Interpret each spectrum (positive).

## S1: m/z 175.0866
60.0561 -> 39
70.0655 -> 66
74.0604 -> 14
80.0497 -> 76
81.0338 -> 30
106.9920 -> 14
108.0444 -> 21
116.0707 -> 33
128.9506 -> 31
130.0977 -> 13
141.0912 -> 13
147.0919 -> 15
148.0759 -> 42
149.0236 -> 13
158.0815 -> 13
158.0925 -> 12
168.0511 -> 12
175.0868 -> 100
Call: Ion formula probably C10H11N2O+. RT 0.2 min.

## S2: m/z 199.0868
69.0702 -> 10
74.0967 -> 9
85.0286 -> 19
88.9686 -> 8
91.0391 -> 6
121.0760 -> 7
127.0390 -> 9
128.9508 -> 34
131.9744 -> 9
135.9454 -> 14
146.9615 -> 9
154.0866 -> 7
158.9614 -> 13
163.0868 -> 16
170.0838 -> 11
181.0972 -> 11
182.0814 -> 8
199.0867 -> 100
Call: Low-mass fragments fit 121.0760 C7H9N2+, 69.0702 C5H9+. No confident formula. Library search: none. RT 0.2 min.

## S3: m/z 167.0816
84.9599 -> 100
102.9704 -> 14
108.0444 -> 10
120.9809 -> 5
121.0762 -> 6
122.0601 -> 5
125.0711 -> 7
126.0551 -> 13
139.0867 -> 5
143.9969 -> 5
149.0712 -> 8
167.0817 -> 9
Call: Likely formula C8H10N2O2 ([M+H]+, ion C8H11N2O2+). Much of the strong signal is not assigned to this ion. RT 0.2 min.

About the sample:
Species: Homo sapiens
Acquired on: Q Exactive
Material: human milk
